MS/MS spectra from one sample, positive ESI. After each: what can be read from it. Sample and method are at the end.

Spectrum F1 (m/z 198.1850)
(55.0543,800) [C4H7+]
(57.0720,229)
(58.0673,303)
(69.0699,1000) [C5H9+]
(81.0703,221) [C6H9+]
(86.0600,569) [C4H8NO+]
(93.0679,231)
(97.1030,551)
(100.0725,194)
(107.0830,230)
(121.1050,175)
(163.1450,532)
(181.1596,258) [C12H21O+]
(198.1842,304) [precursor]
Ion C12H24NO+, likely [M+H]+ of C12H23NO; structure open. A better scan would help confirm this. Confidence 0.89. Retention 1221 s.
Possible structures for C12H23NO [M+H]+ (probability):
- N-Octyl-2-pyrrolidone, CCCCCCCCN1CCCC1=O, p=0.12
- Azacyclotridecan-2-one, O=C1CCCCCCCCCCCN1, p=0.05
- something else, p=0.83

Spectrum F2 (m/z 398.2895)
(55.0546,53) [C4H7+]
(56.0455,56)
(69.0679,174)
(95.0841,49) [C7H11+]
(109.0986,122)
(119.0826,50)
(136.1080,38)
(154.1216,1000) [C9H16NO+]
(163.1500,72)
(172.1319,375) [C9H18NO2+]
Ion C22H40NO5+, likely [M+H]+ of C22H39NO5; structure open. Confidence 0.73. Retention 1429 s.

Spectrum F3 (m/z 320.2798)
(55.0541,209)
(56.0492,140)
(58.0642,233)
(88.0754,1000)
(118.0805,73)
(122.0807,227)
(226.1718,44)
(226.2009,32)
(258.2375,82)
Formula candidates: C17H38NO4+, score 0.50. Small ions: 122.0807 C4H12NO3+, 88.0754 C4H10NO+, 58.0642 C3H8N+, 56.0492 C3H6N+, 55.0541 C4H7+. Retention 1436 s.

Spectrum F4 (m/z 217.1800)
(59.0477,125) [C3H7O+]
(69.0699,1000) [C5H9+]
(71.0852,85) [C5H11+]
(83.0867,90) [C6H11+]
(97.0650,260) [C6H9O+]
(111.1139,56)
(135.1149,114)
(184.1190,53)
Likely the lipid FA 10:0;O ethyl ester (C12H24O3, [M+H]+). Confidence 0.84. Retention 1507 s.

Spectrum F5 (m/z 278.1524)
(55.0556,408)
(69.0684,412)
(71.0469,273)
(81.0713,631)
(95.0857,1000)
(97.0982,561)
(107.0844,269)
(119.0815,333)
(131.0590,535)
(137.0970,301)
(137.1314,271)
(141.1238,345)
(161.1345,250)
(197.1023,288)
Precursor loses C2H8NO4P to 137.1314. Small ions: 137.0970 C9H13O+, 95.0857 C7H11+, 69.0684 C5H9+. Retention 1339 s.

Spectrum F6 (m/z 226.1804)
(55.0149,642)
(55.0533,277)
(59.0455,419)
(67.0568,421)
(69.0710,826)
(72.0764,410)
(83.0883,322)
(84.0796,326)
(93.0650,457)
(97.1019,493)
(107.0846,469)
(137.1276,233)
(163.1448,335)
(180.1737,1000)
Ion C13H24NO2+, likely [M+H]+ of C13H23NO2; structure open. Some main peaks are unassigned, so the spectrum may be mixed. Retention 1248 s.

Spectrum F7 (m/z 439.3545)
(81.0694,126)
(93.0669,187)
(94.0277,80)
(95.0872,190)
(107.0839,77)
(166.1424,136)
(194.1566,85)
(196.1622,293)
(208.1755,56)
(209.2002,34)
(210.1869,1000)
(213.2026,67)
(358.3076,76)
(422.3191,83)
Ion formula probably C25H47N2O4+. A better scan would help confirm this. Retention 1484 s.

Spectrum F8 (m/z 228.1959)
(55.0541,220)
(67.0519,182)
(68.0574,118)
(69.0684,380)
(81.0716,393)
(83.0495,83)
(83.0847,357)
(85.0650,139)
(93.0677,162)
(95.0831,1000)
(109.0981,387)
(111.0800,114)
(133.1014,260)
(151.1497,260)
The ion is C13H26NO2+. Some main peaks are unassigned, so the spectrum may be mixed. Retention 1317 s.

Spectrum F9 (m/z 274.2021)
(69.0671,41)
(76.0391,1000) [C2H6NO2+]
(78.9384,30)
(81.0681,109)
(83.0820,111)
(140.0854,47)
(163.1514,39)
Ion C14H28NO4+, likely [M+H]+ of C14H27NO4; structure open. Likely class: Carboxylic acids and derivatives. A better scan would help confirm this. Confidence 0.87. Retention 1337 s.
Possible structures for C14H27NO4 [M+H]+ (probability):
- 2-(12-hydroxydodecanoylamino)acetic acid, O=C(O)CNC(=O)CCCCCCCCCCCO, p=0.21
- 2-(9-hydroxydodecanoylamino)acetic acid, CCCC(O)CCCCCCCC(=O)NCC(=O)O, p=0.17
- 2-(10-hydroxydodecanoylamino)acetic acid, CCC(O)CCCCCCCCC(=O)NCC(=O)O, p=0.17
- 2-(11-hydroxydodecanoylamino)acetic acid, CC(O)CCCCCCCCCC(=O)NCC(=O)O, p=0.13
- something else, p=0.32

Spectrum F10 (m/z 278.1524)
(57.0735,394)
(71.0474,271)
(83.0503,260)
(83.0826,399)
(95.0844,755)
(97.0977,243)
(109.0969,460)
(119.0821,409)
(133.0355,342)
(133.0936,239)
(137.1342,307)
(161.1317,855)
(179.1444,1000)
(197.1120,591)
Formula candidates: C12H25NO4P+, score 0.25. Small ions: 83.0503 C5H7O+. Retention 1313 s.

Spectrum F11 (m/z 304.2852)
(56.0499,443) [C3H6N+]
(57.0698,1000) [C4H9+]
(58.0644,843) [C3H8N+]
(68.0495,94) [C4H6N+]
(71.0841,650) [C5H11+]
(74.0605,748) [C3H8NO+]
(85.1016,423) [C6H13+]
(86.0582,111)
(88.0723,238)
(118.0846,301) [C5H12NO2+]
(122.0793,570)
(124.9470,38)
(256.2603,133)
(304.2823,636) [precursor]
Ion C17H38NO3+, likely [M+H]+ of C17H37NO3; structure open. Likely class: Organonitrogen compounds. Confidence 0.83. Retention 1516 s.
Possible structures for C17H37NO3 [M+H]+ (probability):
- N,N-bis(2-hydroxyethyl)tridecan-1-amine oxide, CCCCCCCCCCCCC[N+]([O-])(CCO)CCO, p=0.49
- something else, p=0.51

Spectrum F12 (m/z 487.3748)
(57.0676,144)
(69.0690,105) [C5H9+]
(83.0844,109) [C6H11+]
(95.0853,75) [C7H11+]
(97.1010,116) [C7H13+]
(107.0836,117)
(125.0922,72)
(163.1481,556) [C12H19+]
(173.1324,193) [C13H17+]
(180.1712,527)
(181.1552,115)
(198.1845,117) [C12H24NO+]
(208.1687,634) [C13H22NO+]
(226.1791,1000) [C13H24NO2+]
Ion formula probably C26H51N2O6+. Confidence 0.81. Retention 1237 s.

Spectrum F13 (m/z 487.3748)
(55.0568,120)
(57.0683,201) [C4H9+]
(67.0520,218)
(69.0338,613) [C4H5O+]
(71.0484,234) [C4H7O+]
(71.0849,135) [C5H11+]
(83.0838,411)
(95.0842,160) [C7H11+]
(121.0627,334)
(163.1434,737) [C7H19N2O2+]
(180.1742,447) [C12H22N+]
(208.1722,1000)
(226.1792,426) [C13H24NO2+]
(269.2187,153)
Ion formula probably C26H51N2O6+. A better scan would help confirm this. Confidence 0.79. Retention 1250 s.

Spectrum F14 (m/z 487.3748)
(55.0523,104)
(81.0729,124)
(83.0824,150)
(109.1025,56)
(139.1464,49) [C10H19+]
(161.1253,86)
(163.1480,196) [C12H19+]
(180.1778,445)
(181.1757,167)
(191.1400,92) [C8H19N2O3+]
(198.1786,184)
(208.1702,652) [C13H22NO+]
(226.1801,1000) [C13H24NO2+]
(240.1304,56)
Ion formula probably C26H51N2O6+. Confidence 0.81. Retention 1251 s.

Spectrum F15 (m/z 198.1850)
(53.0375,395) [C4H5+]
(81.0711,735) [C6H9+]
(83.0850,467) [C6H11+]
(93.0699,429) [C7H9+]
(97.0988,1000)
(107.0862,229) [C8H11+]
(111.0775,358)
(114.0926,558)
(114.1154,439)
(125.0892,299)
(142.1187,218)
(163.1503,254)
(181.1576,808) [C12H21O+]
(198.1830,564) [precursor]
Ion C12H24NO+, likely [M+H]+ of C12H23NO; structure open. Confidence 0.70. Retention 1223 s.

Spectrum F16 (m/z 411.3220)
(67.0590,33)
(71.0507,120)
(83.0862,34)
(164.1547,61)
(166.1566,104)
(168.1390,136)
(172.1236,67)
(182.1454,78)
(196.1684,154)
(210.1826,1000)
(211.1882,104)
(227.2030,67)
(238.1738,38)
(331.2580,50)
Ion formula probably C23H43N2O4+. A better scan would help confirm this. Some main peaks are unassigned, so the spectrum may be mixed. Retention 1367 s.

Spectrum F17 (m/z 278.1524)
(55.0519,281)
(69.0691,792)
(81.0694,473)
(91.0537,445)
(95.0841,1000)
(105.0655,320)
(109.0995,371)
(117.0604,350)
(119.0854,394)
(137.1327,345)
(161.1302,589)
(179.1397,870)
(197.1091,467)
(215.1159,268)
Precursor loses C2H8NO4P to 137.1327. Small ions: 137.1327 C10H17+, 119.0854 C9H11+, 69.0691 C5H9+. Retention 1326 s.

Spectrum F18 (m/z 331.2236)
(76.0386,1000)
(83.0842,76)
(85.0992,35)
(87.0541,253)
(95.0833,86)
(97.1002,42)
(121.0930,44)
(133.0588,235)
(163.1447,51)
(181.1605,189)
Formula candidates: C16H31N2O5+, score 0.19. Small ions: 87.0541 C3H7N2O+, 83.0842 C6H11+, 76.0386 C2H6NO2+. Retention 1377 s.

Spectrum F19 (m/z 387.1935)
(55.0500,64)
(57.0672,112)
(83.0494,202) [C5H7O+]
(101.0576,78)
(174.9561,34)
(175.0134,1000)
(199.0390,44) [C12H7O3+]
(227.0383,62)
(231.0695,126)
(275.0647,396) [C13H11N2O5+]
(331.1308,257) [C17H19N2O5+]
(331.2136,49)
(387.1892,33) [precursor]
Ion formula probably C21H27N2O5+. Confidence 0.75. Retention 1517 s.

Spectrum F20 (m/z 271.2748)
(57.0361,57)
(57.0688,98) [C4H9+]
(69.0715,62)
(85.0999,238) [C6H13+]
(95.0838,209) [C7H11+]
(109.1026,105)
(111.0814,162) [C7H11O+]
(121.0959,156)
(165.1629,68)
(208.2042,285) [C14H26N+]
(236.2032,86)
(240.2304,1000) [C15H30NO+]
(241.0046,86)
(254.2408,250)
Ion C16H35N2O+, likely [M+H]+ of C16H34N2O; structure open. A better scan would help confirm this. Confidence 0.75. Retention 1471 s.

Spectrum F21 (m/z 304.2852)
(56.0462,332)
(57.0699,1000) [C4H9+]
(58.0650,232) [C3H8N+]
(71.0837,580)
(74.0583,347)
(85.0998,125) [C6H13+]
(86.0613,135) [C4H8NO+]
(88.0741,38)
(116.1021,112)
(118.0850,37)
(122.0799,330) [C4H12NO3+]
(256.2620,426) [C16H34NO+]
(304.2836,620) [precursor]
Ion C17H38NO3+, likely [M+H]+ of C17H37NO3; structure open. Likely class: Organonitrogen compounds. Confidence 0.82. Retention 1504 s.
Possible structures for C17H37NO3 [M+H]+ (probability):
- N,N-bis(2-hydroxyethyl)tridecan-1-amine oxide, CCCCCCCCCCCCC[N+]([O-])(CCO)CCO, p=0.49
- something else, p=0.51

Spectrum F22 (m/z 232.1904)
(55.0536,827) [C4H7+]
(57.0705,360) [C4H9+]
(67.0542,354) [C5H7+]
(69.0690,776) [C5H9+]
(72.0438,449) [C3H6NO+]
(79.0539,514) [C6H7+]
(83.0846,750) [C6H11+]
(86.0606,356) [C4H8NO+]
(93.0706,324) [C7H9+]
(95.0860,1000) [C7H11+]
(97.0592,421)
(99.0783,189)
(111.0738,296)
(114.0895,616)
Ion formula probably C12H26NO3+. Confidence 0.54. Retention 1221 s.

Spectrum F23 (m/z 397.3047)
(56.0470,54)
(57.0678,140)
(93.0698,66) [C7H9+]
(125.0939,218)
(154.1159,73)
(170.1146,34)
(189.0862,34)
(209.9651,106)
(210.1835,1000) [C13H24NO+]
(228.2134,86)
Ion formula probably C22H41N2O4+. A better scan would help confirm this. Confidence 0.86. Retention 1298 s.
Possible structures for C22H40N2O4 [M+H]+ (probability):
- 2-[[(Z)-13-(heptanoylamino)tridec-8-enoyl]amino]acetic acid, CCCCCCC(=O)NCCCCC=CCCCCCCC(=O)NCC(=O)O, p=0.10
- something else, p=0.90

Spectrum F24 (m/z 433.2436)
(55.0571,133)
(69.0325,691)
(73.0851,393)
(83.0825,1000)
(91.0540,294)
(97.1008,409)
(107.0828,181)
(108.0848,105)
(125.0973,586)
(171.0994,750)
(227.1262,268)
Ion formula probably C21H37O9+. A better scan would help confirm this. Some main peaks are unassigned, so the spectrum may be mixed. Retention 1325 s.

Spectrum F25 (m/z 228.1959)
(55.0543,758) [C4H7+]
(67.0536,209) [C5H7+]
(69.0707,472) [C5H9+]
(81.0701,982) [C6H9+]
(83.0488,250) [C5H7O+]
(83.0842,289) [C6H11+]
(85.0681,200)
(93.0711,192) [C7H9+]
(95.0855,972) [C7H11+]
(97.1005,568) [C7H13+]
(109.0986,1000)
(119.0826,200)
(133.0985,208)
(137.0990,235)
The ion is C13H26NO2+. Confidence 0.98. Retention 1341 s.

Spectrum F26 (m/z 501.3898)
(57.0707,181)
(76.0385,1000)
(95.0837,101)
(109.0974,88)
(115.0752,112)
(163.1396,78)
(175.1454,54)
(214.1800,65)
Small ions: 76.0385 C2H6NO2+, 57.0707 C4H9+. Retention 1358 s.

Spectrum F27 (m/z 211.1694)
(55.0533,550) [C4H7+]
(67.0519,299)
(81.0669,256)
(93.0643,51)
(95.0848,1000) [C7H11+]
(97.0628,66)
(109.1036,228)
(149.1306,36)
Ion C13H23O2+, likely [M+H]+ of C13H22O2; structure open. A better scan would help confirm this. Confidence 0.90. Retention 1332 s.

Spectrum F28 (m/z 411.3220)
(111.0756,191)
(138.1203,59)
(155.1047,38)
(161.1234,157)
(195.1863,249) [C12H23N2+]
(196.1666,648)
(210.1835,1000) [C13H24NO+]
(225.0922,189)
(228.9670,59)
(375.3002,140) [C23H39N2O2+]
Ion formula probably C23H43N2O4+. A better scan would help confirm this. Confidence 0.87. Retention 1356 s.

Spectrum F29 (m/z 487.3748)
(72.0423,63)
(83.0822,176)
(86.0598,174) [C4H8NO+]
(97.1007,100) [C7H13+]
(100.0727,74)
(131.0900,93)
(139.1165,105)
(163.1472,122) [C12H19+]
(173.1254,82)
(180.1748,385) [C12H22N+]
(181.1607,71)
(198.1869,146)
(208.1675,1000) [C13H22NO+]
(226.1788,646) [C13H24NO2+]
Ion formula probably C26H51N2O6+. Confidence 0.81. Retention 1239 s.

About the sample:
Organism or sample type: Vibrio cholerae
Instrument: 6530A Q-TOF LC/MS
Study design: Untargeted metabolomics of Vibrio cholerae grown as planktonic cells or biofilm and exposed to a sublethal dose of silver nanoparticles or left unexposed. The design has four groups (growth mode by AgNP exposure) to test whether the metabolic response depends on growth mode.
Strain: O1 El Tor A1552 smooth variant
Medium: Lysogeny Broth
Data set: Vibrio cholerae in planktonic and biofilm growth modes exposed to Ag nanoparticles
Accession: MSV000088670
